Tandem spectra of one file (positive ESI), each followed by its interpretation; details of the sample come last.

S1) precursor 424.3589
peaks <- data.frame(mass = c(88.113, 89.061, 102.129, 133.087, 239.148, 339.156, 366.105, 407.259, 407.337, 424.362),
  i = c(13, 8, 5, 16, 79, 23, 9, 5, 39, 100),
  label = c(NA, NA, NA, NA, "C10H23O6+", NA, NA, NA, "C22H47O6+", "C22H50NO6+ (precursor)"))
ID: Tentatively Laureth-5, CCCCCCCCCCCCOCCOCCOCCOCCOCCO or a related isomer (C22H46O6, [M+NH4]+). Likely class: Organooxygen compounds. A better scan would help confirm this. Eluted at 12.5 min.
Ranked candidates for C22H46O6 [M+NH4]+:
  Laureth-5, CCCCCCCCCCCCOCCOCCOCCOCCOCCO (0.66)
  CCCCCCCCCCC(C)OCCOCCOCCOCCOCCO (0.03)
  not listed (0.31)

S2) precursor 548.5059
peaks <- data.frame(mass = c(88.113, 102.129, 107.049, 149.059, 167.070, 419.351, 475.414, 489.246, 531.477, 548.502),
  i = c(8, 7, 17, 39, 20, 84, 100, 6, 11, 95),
  label = c(NA, NA, "C7H7O+", "C9H9O2+", "C9H11O3+", "C27H47O3+", "C31H55O3+", NA, "C35H63O3+", "C35H66NO3+ (precursor)"))
ID: Likely Irganox 1076, CCCCCCCCCCCCCCCCCCOC(=O)CCc1cc(C(C)(C)C)c(O)c(C(C)(C)C)c1 or a close isomer (C35H62O3, [M+NH4]+). Likely class: Fatty Acyls. Eluted at 12.9 min.
Ranked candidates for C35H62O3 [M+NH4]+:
  Irganox 1076, CCCCCCCCCCCCCCCCCCOC(=O)CCc1cc(C(C)(C)C)c(O)c(C(C)(C)C)c1 (0.41)
  not listed (0.59)

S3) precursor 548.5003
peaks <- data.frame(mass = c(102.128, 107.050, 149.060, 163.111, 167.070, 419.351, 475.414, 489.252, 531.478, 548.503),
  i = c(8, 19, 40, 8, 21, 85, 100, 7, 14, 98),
  label = c(NA, "C7H7O+", "C9H9O2+", "C11H15O+", "C9H11O3+", "C27H47O3+", "C31H55O3+", NA, "C35H63O3+", "C35H66NO3+ (precursor)"))
ID: Likely Irganox 1076, CCCCCCCCCCCCCCCCCCOC(=O)CCc1cc(C(C)(C)C)c(O)c(C(C)(C)C)c1 or a close isomer (C35H62O3, [M+NH4]+). Likely class: Fatty Acyls. Eluted at 14.5 min.
Ranked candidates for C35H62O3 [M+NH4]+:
  Irganox 1076, CCCCCCCCCCCCCCCCCCOC(=O)CCc1cc(C(C)(C)C)c(O)c(C(C)(C)C)c1 (0.38)
  octadecyl 3-(2,3-ditert-butyl-4-hydroxyphenyl)propanoate, CCCCCCCCCCCCCCCCCCOC(=O)CCc1ccc(O)c(C(C)(C)C)c1C(C)(C)C (0.03)
  not listed (0.59)

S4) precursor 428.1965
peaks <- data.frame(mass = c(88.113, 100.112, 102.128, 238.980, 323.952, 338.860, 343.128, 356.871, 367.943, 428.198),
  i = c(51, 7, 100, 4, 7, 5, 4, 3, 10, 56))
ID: Fragments with one fitting formula: 102.128 C6H16N+, 100.112 C6H14N+, 88.113 C5H14N+. Formula candidates: C24H31NO4P+ (53% of fragment height). Eluted at 14.5 min.

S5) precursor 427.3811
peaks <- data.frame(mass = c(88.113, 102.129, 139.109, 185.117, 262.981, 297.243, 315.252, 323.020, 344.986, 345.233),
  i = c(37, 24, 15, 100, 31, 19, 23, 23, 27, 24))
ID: Fragments with one fitting formula: 102.129 C6H16N+, 88.113 C5H14N+. Eluted at 14.9 min.

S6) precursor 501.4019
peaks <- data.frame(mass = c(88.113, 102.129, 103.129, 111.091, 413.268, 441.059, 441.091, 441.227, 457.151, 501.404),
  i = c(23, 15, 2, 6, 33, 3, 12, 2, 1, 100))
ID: Fragments with one fitting formula: 102.129 C6H16N+, 88.113 C5H14N+. Eluted at 15.4 min.

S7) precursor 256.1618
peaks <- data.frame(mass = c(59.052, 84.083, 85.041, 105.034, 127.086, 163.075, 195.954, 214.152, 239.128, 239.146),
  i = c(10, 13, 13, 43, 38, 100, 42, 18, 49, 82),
  label = c(NA, "C5H10N+", "C3H5N2O+", "C7H5O+", "C6H11N2O+", "C10H11O2+", NA, NA, NA, NA))
ID: Best ion formula, uncertain: C12H22N3O3+. Eluted at 15.7 min.

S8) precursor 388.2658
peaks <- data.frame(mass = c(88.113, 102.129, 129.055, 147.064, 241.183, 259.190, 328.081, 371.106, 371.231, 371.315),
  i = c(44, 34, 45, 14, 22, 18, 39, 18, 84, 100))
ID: Fragments with one fitting formula: 102.129 C6H16N+, 88.113 C5H14N+. Eluted at 15.8 min.

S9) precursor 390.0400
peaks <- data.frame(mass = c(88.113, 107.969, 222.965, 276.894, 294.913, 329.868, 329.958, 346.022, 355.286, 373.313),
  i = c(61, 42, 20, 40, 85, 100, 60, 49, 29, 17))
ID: Fragments with one fitting formula: 88.113 C5H14N+. Eluted at 16.6 min.

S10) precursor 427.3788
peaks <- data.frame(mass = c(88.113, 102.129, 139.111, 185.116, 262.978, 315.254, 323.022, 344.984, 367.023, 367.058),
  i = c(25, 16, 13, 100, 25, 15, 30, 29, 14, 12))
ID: Composition C26H51O4+; not identified further. A better scan would help confirm this. Eluted at 16.9 min.

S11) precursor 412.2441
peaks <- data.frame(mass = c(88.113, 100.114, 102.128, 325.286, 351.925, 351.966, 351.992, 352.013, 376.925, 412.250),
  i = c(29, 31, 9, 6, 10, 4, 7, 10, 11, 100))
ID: Fragments with one fitting formula: 102.128 C6H16N+, 100.114 C6H14N+, 88.113 C5H14N+. Eluted at 17.3 min.

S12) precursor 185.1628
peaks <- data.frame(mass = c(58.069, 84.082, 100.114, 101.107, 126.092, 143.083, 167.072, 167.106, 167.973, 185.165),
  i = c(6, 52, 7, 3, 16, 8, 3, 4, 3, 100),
  label = c(NA, "C5H10N+", "C6H14N+", "C5H13N2+", "C7H12NO+", NA, NA, NA, NA, "C10H21N2O+ (precursor)"))
ID: Best ion formula, uncertain: C10H21N2O+. Eluted at 17.4 min.

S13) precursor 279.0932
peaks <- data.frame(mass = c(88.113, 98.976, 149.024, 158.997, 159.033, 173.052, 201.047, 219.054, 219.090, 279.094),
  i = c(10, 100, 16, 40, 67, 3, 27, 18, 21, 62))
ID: Likely metal adduct ion. Eluted at 17.9 min.

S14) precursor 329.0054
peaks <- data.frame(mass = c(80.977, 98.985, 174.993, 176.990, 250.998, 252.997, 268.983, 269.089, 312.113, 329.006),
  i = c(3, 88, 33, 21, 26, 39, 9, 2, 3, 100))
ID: Losses from the precursor: C2H4O2 to 268.983. Formula candidates: C12H10O9P+ (83% of fragment height). Under C12H10O9P+: peaks explained: 268.983 C10H6O7P+, 98.985 H4O4P+. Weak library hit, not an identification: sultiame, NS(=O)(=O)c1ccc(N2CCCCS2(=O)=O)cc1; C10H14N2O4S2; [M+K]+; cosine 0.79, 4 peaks. Eluted at 17.9 min.

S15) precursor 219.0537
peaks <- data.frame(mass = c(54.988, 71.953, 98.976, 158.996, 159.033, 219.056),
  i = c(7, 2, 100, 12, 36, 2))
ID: Likely metal adduct ion. Eluted at 18.0 min.

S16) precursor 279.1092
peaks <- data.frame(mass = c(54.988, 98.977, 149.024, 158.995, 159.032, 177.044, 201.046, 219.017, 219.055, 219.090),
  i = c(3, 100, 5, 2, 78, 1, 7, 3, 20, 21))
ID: Likely metal adduct ion. Eluted at 18.0 min.

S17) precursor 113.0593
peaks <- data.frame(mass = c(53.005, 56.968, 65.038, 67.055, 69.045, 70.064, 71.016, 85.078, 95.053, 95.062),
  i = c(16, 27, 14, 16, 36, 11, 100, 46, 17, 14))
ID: Losses from the precursor: CH2O2 to 67.055. Fragments with one fitting formula: 69.045 C3H5N2+. Eluted at 18.1 min.

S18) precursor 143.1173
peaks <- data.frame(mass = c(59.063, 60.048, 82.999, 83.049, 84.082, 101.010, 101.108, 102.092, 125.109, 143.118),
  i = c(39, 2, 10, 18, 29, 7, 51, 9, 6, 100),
  label = c(NA, NA, NA, "C5H7O+", "C5H10N+", NA, "C5H13N2+", "C5H12NO+", "C7H13N2+", "C7H15N2O+ (precursor)"))
ID: Likely formula C7H14N2O ([M+H]+, ion C7H15N2O+). Eluted at 18.1 min.

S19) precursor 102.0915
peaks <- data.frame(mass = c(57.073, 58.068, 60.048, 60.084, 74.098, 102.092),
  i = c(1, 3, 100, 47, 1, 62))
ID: Best ion formula, uncertain: C5H12NO+. Eluted at 18.1 min.

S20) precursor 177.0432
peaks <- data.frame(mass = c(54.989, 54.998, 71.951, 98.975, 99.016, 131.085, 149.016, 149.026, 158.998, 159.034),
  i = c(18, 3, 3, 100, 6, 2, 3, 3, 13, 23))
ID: Likely metal adduct ion. Eluted at 18.1 min.

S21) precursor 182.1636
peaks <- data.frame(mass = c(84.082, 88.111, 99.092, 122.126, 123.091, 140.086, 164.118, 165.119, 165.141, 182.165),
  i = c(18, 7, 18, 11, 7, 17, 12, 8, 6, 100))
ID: Likely formula C10H19N3 ([M+H]+, ion C10H20N3+). Eluted at 18.1 min.

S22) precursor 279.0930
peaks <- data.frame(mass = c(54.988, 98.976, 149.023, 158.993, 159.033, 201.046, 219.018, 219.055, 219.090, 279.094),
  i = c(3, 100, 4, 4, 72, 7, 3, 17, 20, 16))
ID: Likely metal adduct ion. Eluted at 18.2 min.

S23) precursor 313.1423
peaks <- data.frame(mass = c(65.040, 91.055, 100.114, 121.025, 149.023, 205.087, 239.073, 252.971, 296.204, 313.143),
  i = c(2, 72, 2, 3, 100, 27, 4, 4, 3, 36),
  label = c(NA, "C7H7+", NA, NA, "C8H5O3+", "C12H13O3+", "C15H11O3+", NA, NA, "C19H21O4+ (precursor)"))
ID: Likely Benzyl butyl phthalate, CCCCOC(=O)c1ccccc1C(=O)OCc1ccccc1 or a close isomer (C19H20O4, [M+H]+). Likely class: Benzene and substituted derivatives. Eluted at 18.2 min.
Ranked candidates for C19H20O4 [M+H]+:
  Benzyl butyl phthalate, CCCCOC(=O)c1ccccc1C(=O)OCc1ccccc1 (0.45)
  not listed (0.55)

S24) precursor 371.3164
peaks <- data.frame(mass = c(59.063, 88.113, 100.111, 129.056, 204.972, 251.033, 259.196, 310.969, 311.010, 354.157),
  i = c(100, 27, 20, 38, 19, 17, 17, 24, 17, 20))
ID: Fragments with one fitting formula: 100.111 C6H14N+, 88.113 C5H14N+. Eluted at 18.3 min.

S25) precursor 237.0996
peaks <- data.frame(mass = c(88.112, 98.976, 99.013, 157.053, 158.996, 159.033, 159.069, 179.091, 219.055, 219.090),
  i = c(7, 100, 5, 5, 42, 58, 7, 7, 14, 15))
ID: Likely metal adduct ion. Eluted at 18.3 min.

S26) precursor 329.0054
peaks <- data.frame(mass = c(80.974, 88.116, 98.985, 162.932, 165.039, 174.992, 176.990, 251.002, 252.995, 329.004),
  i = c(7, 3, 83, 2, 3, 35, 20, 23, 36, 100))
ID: Best ion formula, uncertain: C9H19Cl3O4P+. What was isolated is the M+2 isotope of that ion. Eluted at 18.3 min.

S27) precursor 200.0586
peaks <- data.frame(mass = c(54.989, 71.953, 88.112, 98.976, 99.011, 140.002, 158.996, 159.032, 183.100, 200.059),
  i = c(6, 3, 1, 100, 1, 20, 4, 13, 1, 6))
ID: Probably not a sample metabolite as such: calcium adduct ion, CaC7H14NO3+. Eluted at 18.4 min.

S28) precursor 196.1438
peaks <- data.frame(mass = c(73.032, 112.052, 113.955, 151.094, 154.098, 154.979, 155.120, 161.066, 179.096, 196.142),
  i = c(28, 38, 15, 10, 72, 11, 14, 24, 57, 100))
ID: Losses from the precursor: C3H6 to 154.098. Eluted at 18.4 min.

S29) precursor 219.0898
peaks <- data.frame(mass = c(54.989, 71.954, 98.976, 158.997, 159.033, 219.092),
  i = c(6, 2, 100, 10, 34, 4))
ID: Likely metal adduct ion. Eluted at 18.4 min.

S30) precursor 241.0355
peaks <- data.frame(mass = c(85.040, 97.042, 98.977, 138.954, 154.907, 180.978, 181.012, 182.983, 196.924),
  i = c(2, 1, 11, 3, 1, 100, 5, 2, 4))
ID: Formula candidates: C8H9ClF3N2O+ (76% of fragment height); C6H8F3N4OS+ (76% of fragment height). Eluted at 18.4 min.

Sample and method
Species: Rattus norvegicus
Sample metadata: material: lipid standards; method: RP LC-QTOF
Dataset: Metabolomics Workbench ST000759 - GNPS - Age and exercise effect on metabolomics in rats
